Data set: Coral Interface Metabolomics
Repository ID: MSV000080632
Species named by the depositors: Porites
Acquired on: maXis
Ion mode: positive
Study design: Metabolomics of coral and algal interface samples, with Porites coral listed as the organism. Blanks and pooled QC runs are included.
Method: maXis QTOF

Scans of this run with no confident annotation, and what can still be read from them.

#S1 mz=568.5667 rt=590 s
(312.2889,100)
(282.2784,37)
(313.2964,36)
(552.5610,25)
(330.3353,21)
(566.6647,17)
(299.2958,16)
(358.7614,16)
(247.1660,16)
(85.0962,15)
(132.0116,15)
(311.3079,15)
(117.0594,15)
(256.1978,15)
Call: Best ion formula, uncertain: C36H74NO3+. Much of the strong signal is not assigned to this ion.

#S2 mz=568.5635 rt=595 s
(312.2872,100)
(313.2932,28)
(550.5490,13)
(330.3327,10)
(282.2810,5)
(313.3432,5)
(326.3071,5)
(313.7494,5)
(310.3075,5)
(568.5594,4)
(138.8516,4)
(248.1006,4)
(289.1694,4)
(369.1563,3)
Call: Best ion formula, uncertain: C36H74NO3+. This scan alone may not settle the call.

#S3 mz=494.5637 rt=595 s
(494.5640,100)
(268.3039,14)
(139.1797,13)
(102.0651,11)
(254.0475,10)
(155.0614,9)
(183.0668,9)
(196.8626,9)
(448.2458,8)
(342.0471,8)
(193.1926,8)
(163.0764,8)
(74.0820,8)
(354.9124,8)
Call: Best ion formula, uncertain: C34H72N+. This scan alone may not settle the call.

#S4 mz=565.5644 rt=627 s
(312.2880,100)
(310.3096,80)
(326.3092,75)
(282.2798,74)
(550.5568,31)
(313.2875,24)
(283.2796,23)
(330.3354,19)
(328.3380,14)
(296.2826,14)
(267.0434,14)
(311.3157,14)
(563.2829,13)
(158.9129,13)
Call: The ion is C36H73N2O2+. This scan alone may not settle the call.

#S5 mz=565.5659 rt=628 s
(312.2890,100) (C19H38NO2+)
(282.2782,78) (C18H36NO+)
(326.3053,65) (C20H40NO2+)
(310.3118,62) (C20H40NO+)
(330.3361,28) (C20H44NO2+)
(283.2869,25)
(309.3301,24)
(311.3145,21)
(313.2932,20)
(299.3115,20)
(550.5513,17)
(281.2973,15)
(284.2823,13)
(110.0715,13)
Call: Best ion formula, uncertain: C36H73N2O2+. Confidence 0.64.
Structure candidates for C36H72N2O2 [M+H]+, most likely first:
31% N-[2-(hexadecanoylamino)ethyl]octadecanamide, CCCCCCCCCCCCCCCCCC(=O)NCCNC(=O)CCCCCCCCCCCCCCC
5% N-[4-(hexadecanoylamino)butyl]hexadecanamide, CCCCCCCCCCCCCCCC(=O)NCCCCNC(=O)CCCCCCCCCCCCCCC
64% something else

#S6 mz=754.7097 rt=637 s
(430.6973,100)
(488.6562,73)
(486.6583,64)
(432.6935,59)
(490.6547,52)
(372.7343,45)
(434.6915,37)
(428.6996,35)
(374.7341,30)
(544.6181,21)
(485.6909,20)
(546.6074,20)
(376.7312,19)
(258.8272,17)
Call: Formula: undetermined. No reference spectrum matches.

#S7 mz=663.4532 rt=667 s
(495.2650,100) (C30H40O4P+ (loss of C12H24))
(551.3272,98) (C34H48O4P+ (loss of C8H16))
(496.2683,32)
(439.2049,26) (C26H32O4P+)
(608.3896,26)
(552.3368,19) (C34H49O4P+•)
(607.3967,19)
(663.4530,18) (C42H64O4P+ (precursor))
(440.2062,17)
(551.4087,14)
(270.9652,13)
(187.7774,11)
(355.1459,11) (C21H24O3P+)
(198.8598,11)
Call: [M+H]+ of C42H63O4P; probably Tris(2,4-di-tert-butylphenyl)phosphate, CC(C)(C)c1ccc(OP(=O)(Oc2ccc(C(C)(C)C)cc2C(C)(C)C)Oc2ccc(C(C)(C)C)cc2C(C)(C)C)c(C(C)(C)C)c1 or a near isomer. Confidence 0.75.
Structure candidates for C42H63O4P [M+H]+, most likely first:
43% Tris(2,4-di-tert-butylphenyl)phosphate, CC(C)(C)c1ccc(OP(=O)(Oc2ccc(C(C)(C)C)cc2C(C)(C)C)Oc2ccc(C(C)(C)C)cc2C(C)(C)C)c(C(C)(C)C)c1
6% tris(2,6-ditert-butylphenyl) phosphate, CC(C)(C)c1cccc(C(C)(C)C)c1OP(=O)(Oc1c(C(C)(C)C)cccc1C(C)(C)C)Oc1c(C(C)(C)C)cccc1C(C)(C)C
3% tris(2,3-ditert-butylphenyl) phosphate, CC(C)(C)c1cccc(OP(=O)(Oc2cccc(C(C)(C)C)c2C(C)(C)C)Oc2cccc(C(C)(C)C)c2C(C)(C)C)c1C(C)(C)C
48% something else

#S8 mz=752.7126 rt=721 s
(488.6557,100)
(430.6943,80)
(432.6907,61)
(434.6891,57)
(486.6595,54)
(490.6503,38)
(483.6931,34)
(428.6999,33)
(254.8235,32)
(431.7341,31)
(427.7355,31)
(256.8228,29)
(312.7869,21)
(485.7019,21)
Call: Best ion formula, uncertain: C47H94NO5+. Much of the strong signal is not assigned to this ion.
